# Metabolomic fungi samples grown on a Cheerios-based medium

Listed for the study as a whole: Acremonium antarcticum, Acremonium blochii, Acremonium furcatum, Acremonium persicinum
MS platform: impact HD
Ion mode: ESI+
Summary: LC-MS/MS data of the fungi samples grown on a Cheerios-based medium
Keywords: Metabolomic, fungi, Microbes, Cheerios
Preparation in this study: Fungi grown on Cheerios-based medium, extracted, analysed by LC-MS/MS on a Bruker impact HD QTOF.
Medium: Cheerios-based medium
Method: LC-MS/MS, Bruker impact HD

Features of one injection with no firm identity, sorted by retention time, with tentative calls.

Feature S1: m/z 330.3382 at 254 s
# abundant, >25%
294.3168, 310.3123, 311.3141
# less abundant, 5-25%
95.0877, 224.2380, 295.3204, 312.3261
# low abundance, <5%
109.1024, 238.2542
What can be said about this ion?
Likely formula C20H43NO2 ([M+H]+, ion C20H44NO2+).

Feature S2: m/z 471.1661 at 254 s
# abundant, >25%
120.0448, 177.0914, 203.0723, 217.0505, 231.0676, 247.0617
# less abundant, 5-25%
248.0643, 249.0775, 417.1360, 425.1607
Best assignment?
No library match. No formula scored well. Losses from the precursor: CH2O2 to 425.1607, 3 H2O to 417.1360.

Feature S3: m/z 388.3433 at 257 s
# abundant, >25%
280.3011 [C19H38N+ (loss of C3H8O4)], 292.3014 [C20H38N+ (loss of C2H8O4)], 308.2963 [C20H38NO+ (loss of C2H8O3)], 309.3000, 310.3111 [C20H40NO+ (loss of C2H6O3)], 326.3068 [C20H40NO2+ (loss of C2H6O2)]
# less abundant, 5-25%
293.3047, 322.3122 [C21H40NO+ (loss of CH6O3)], 327.3095, 334.3121 [C22H40NO+ (loss of 3 H2O)]
What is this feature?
Best ion formula, uncertain: C22H46NO4+. Another ion of the same compound would help confirm this. Confidence 0.78.

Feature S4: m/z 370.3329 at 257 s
# abundant, >25%
280.3012 [C19H38N+ (loss of C3H6O3)], 292.3018 [C20H38N+ (loss of C2H6O3)], 310.3127 [C20H40NO+ (loss of C2H4O2)], 352.3215
# less abundant, 5-25%
95.0867 [C7H11+], 107.0867 [C8H11+], 153.0554, 293.3038, 308.2984 [C20H38NO+ (loss of C2H6O2)], 336.3278
Best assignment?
Likely the lipid Cer 22:1;O2 (C22H43NO3, [M+H]+). Confidence 0.76.

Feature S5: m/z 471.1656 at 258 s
# abundant, >25%
177.0920 [C11H13O2+], 203.0715 [C12H11O3+], 217.0507 [C12H9O4+], 231.0671 [C13H11O4+], 232.0694, 247.0618 [C13H11O5+], 468.3289
# less abundant, 5-25%
233.0451 [C12H9O5+], 417.1378 [C25H21O6+ (loss of 3 H2O)], 469.3354
Identity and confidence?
Best ion formula, uncertain: C25H27O9+. This scan alone may not settle the call. Confidence 0.66.

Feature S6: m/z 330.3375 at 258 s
# abundant, >25%
294.3164 [C20H40N+ (loss of 2 H2O)]
# less abundant, 5-25%
81.0706 [C6H9+], 107.0862 [C8H11+], 109.1014 [C8H13+], 123.0813, 224.2377, 295.3210, 310.3083, 312.3248
# low abundance, <5%
238.2566
What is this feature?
Likely formula C20H43NO2 ([M+H]+, ion C20H44NO2+). Confidence 0.80.

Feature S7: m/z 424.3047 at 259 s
# abundant, >25%
362.3048 [C21H41NNaO2+ (loss of CH2O3)], 424.3047 [C22H43NNaO5+ (precursor)]
# less abundant, 5-25%
306.2818 [C20H36NO+ (loss of C2H7NaO4)], 324.2883 [C18H39NNaO2+ (loss of C4H4O3)], 363.3081, 422.2880
# low abundance, <5%
217.0506
Best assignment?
Best ion formula, uncertain: C22H43NNaO5+. Confidence 0.61.

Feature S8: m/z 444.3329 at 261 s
# abundant, >25%
306.2803 [C20H36NO+ (loss of C4H10O5)], 324.2909 [C20H38NO2+ (loss of C4H8O4)], 348.2910 [C22H38NO2+ (loss of C2H8O4)], 366.3017 [C22H40NO3+ (loss of C2H6O3)]
# less abundant, 5-25%
149.1336 [C11H17+], 307.2831, 325.2950, 349.2946, 367.3055, 384.3126 [C22H42NO4+ (loss of C2H4O2)]
Identity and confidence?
Likely formula C24H45NO6 ([M+H]+, ion C24H46NO6+). Confidence 0.78.

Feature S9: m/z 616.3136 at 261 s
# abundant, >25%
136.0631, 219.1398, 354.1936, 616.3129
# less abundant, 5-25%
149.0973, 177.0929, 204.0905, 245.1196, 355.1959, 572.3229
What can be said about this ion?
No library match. No formula scored well. Small ions: 149.0973 C10H13O+.

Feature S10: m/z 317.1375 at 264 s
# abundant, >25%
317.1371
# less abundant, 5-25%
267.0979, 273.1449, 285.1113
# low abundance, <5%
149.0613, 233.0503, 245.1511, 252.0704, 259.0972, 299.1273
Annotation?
Likely formula C16H22O5 ([M+Na]+, ion C16H22NaO5+).

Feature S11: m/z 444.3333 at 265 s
# abundant, >25%
278.2853 [C19H36N+ (loss of C5H10O6)], 285.1863, 306.2798, 322.2754 [C20H36NO2+ (loss of C4H10O4)], 324.2894, 340.2868 [C20H38NO3+ (loss of C4H8O3)], 341.2896, 366.3026 [C22H40NO3+ (loss of C2H6O3)], 382.2971 [C22H40NO4+ (loss of C2H6O2)]
# less abundant, 5-25%
133.1024 [C10H13+]
Identity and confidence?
Best ion formula, uncertain: C24H46NO6+. Confidence 0.80.

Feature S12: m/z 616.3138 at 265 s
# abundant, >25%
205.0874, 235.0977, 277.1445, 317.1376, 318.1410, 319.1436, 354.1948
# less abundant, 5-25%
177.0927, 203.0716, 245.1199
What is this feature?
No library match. No formula scored well.

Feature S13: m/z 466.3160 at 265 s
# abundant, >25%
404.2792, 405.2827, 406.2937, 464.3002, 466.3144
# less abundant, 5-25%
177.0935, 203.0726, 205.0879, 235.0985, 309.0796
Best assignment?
Best ion formula, uncertain: C24H45NNaO6+.

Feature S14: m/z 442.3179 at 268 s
# abundant, >25%
278.2862 [C19H36N+ (loss of C5H8O6)], 306.2804 [C20H36NO+ (loss of C4H8O5)], 324.2916 [C20H38NO2+ (loss of C4H6O4)], 340.2858 [C20H38NO3+ (loss of C4H6O3)], 366.3042 [C22H40NO3+ (loss of C2H4O3)]
# less abundant, 5-25%
109.1023 [C8H13+], 276.2711 [C19H34N+ (loss of C5H10O6)], 307.2820, 322.2769 [C20H36NO2+ (loss of C4H8O4)], 382.2966 [C22H40NO4+ (loss of C2H4O2)]
What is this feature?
Best ion formula, uncertain: C24H44NO6+. Confidence 0.81.

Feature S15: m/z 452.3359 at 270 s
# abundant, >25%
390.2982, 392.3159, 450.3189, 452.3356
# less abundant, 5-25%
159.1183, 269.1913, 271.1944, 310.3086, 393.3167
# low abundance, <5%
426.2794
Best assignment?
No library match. No formula scored well. Losses from the precursor: C2H4O2 to 392.3159. Small ions: 159.1183 C12H15+.

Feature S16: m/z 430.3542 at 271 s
# abundant, >25%
292.2993, 306.2801, 308.2960 [C20H38NO+ (loss of C4H10O4)], 310.3115 [C20H40NO+ (loss of C4H8O4)], 324.2906 [C20H38NO2+ (loss of C4H10O3)], 326.3076 [C20H40NO2+ (loss of C4H8O3)], 350.3060, 352.3226 [C22H42NO2+ (loss of C2H6O3)], 366.3032 [C22H40NO3+ (loss of C2H8O2)]
# less abundant, 5-25%
348.2924 [C22H38NO2+ (loss of C2H10O3)]
What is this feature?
Best ion formula, uncertain: C24H48NO5+. Confidence 0.59.

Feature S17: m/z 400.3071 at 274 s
# abundant, >25%
296.2963 [C19H38NO+ (loss of C3H4O4)], 340.2865 [C20H38NO3+ (loss of C2H4O2)]
# less abundant, 5-25%
95.0870 [C7H11+], 266.2845, 290.2847, 297.3002, 308.2956 [C20H38NO+ (loss of C2H4O4)], 341.2898, 356.2807 [C20H38NO4+ (loss of C2H4O)], 382.2972 [C22H40NO4+ (loss of H2O)]
Which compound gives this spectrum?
Likely formula C22H41NO5 ([M+H]+, ion C22H42NO5+). Confidence 0.84.

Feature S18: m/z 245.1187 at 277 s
# abundant, >25%
79.0559, 91.0559 [C7H7+ (loss of C8H10O3)], 105.0712 [C8H9+ (loss of C7H8O3)], 107.0866 [C8H11+ (loss of C7H6O3)], 135.0816 [C9H11O+ (loss of C6H6O2)], 203.0717 [C12H11O3+ (loss of C3H6)]
# less abundant, 5-25%
119.0603, 129.0709 [C10H9+ (loss of C5H8O3)], 147.0818 [C10H11O+ (loss of C5H6O2)], 149.0245 [C8H5O3+ (loss of C7H12)]
What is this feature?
Likely formula C15H16O3 ([M+H]+, ion C15H17O3+). Confidence 0.83.

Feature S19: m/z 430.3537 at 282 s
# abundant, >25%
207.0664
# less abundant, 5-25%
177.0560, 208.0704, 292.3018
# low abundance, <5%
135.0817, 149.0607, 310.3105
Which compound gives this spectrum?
Ion formula C24H48NO5+; adduct and structure open. This scan alone may not settle the call.

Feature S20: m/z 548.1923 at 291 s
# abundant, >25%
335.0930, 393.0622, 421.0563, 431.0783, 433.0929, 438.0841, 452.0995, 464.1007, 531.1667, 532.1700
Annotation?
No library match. Tentative formulas, best first: C28H31NNaO9+ (84% of fragment height); C22H34N3O11S+ (88% of fragment height). Losses from the precursor: NH3 to 531.1667.

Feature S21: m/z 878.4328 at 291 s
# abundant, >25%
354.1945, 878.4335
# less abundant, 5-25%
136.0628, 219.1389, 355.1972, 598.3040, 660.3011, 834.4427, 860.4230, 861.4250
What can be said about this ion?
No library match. No formula scored well. Losses from the precursor: H2O to 860.4230, CO2 to 834.4427. Small ions: 136.0628 C5H6N5+.

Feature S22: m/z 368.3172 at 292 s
# abundant, >25%
308.2964 [C20H38NO+ (loss of C2H4O2)], 309.2994, 326.3072 [C20H40NO2+ (loss of C2H2O)], 368.3185 [C22H42NO3+ (precursor)]
# less abundant, 5-25%
95.0867 [C7H11+], 109.1024 [C8H13+], 264.2692 [C18H34N+ (loss of C4H8O3)], 280.3011 [C19H38N+ (loss of C3H4O3)], 290.2861 [C20H36N+ (loss of C2H6O3)], 327.3105
Best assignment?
Tentatively 3-O-acetylspectaline, CC(=O)CCCCCCCCCCCCC1CCC(OC(C)=O)C(C)N1 or a related isomer (C22H41NO3, [M+H]+). Confidence 0.63.
Chance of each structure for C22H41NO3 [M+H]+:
3-O-acetylspectaline, CC(=O)CCCCCCCCCCCCC1CCC(OC(C)=O)C(C)N1 (63%)
something else (37%)

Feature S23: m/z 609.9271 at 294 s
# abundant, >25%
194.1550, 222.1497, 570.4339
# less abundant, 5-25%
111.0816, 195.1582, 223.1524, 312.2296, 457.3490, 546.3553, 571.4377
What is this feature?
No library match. No formula scored well. Small ions: 111.0816 C7H11O+.

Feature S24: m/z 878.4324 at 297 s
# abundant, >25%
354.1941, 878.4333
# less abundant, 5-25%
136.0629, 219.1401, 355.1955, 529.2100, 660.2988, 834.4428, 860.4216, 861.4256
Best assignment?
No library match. No formula scored well. Losses from the precursor: H2O to 860.4216, CO2 to 834.4428.

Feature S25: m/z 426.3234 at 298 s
# abundant, >25%
306.2808 [C20H36NO+ (loss of C4H8O4)], 324.2911 [C20H38NO2+ (loss of C4H6O3)], 348.2904, 366.3010
# less abundant, 5-25%
95.0867 [C7H11+], 159.1165, 173.1361, 269.1901, 307.2837, 325.2939
Best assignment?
Best ion formula, uncertain: C24H44NO5+. Confidence 0.83.
Chance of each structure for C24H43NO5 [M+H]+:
N,O,O-Triacetylsphingosine, CCCCCCCCCCCCCC=CC(OC(C)=O)C(COC(C)=O)NC(C)=O (14%)
something else (86%)

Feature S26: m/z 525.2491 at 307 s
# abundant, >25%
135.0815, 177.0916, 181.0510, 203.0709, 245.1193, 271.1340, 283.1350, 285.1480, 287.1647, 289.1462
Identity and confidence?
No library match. No formula scored well. Small ions: 135.0815 C9H11O+.

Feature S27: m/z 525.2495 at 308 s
# abundant, >25%
135.0814 [C9H11O+], 175.0765 [C11H11O2+], 177.0918 [C11H13O2+], 203.0713 [C12H11O3+], 217.1238 [C14H17O2+], 245.1179 [C15H17O3+], 271.1341 [C17H19O3+], 283.1348 [C18H19O3+], 285.1505 [C18H21O3+], 287.1656 [C18H23O3+]
Annotation?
Best ion formula, uncertain: C30H37O8+. Confidence 0.63.

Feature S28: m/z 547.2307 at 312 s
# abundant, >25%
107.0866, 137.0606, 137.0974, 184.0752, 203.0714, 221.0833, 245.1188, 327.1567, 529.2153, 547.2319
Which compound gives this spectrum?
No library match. No formula scored well. Small ions: 137.0974 C9H13O+, 107.0866 C8H11+.

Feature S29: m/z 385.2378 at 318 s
# abundant, >25%
145.1019 [C11H13+], 159.1179 [C12H15+], 165.0569, 201.1637, 367.2302 [C24H31O3+ (loss of H2O)]
# less abundant, 5-25%
123.0426, 146.1077, 147.1184 [C11H15+], 368.2310, 385.2363 [C24H33O4+ (precursor)]
Annotation?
Best ion formula, uncertain: C24H33O4+. Confidence 0.65.

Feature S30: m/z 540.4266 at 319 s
# abundant, >25%
283.2641 [C18H35O2+], 340.3226 [C21H42NO2+]
# less abundant, 5-25%
102.0928 [C5H12NO+], 123.1181 [C9H15+], 284.2688, 341.3259, 366.3385 [C23H44NO2+ (loss of C8H14O4)], 540.4268 [C31H58NO6+ (precursor)]
# low abundance, <5%
195.0664 [C10H11O4+]
Best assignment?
Likely formula C31H57NO6 ([M+H]+, ion C31H58NO6+). Confidence 0.81.
Chance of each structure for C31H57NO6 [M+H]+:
CCCCCCCCCCCCCCCC(=O)OCCN1C(C)(C)CC(OC(=O)CCC(=O)O)CC1(C)C (in silico) (23%)
something else (77%)
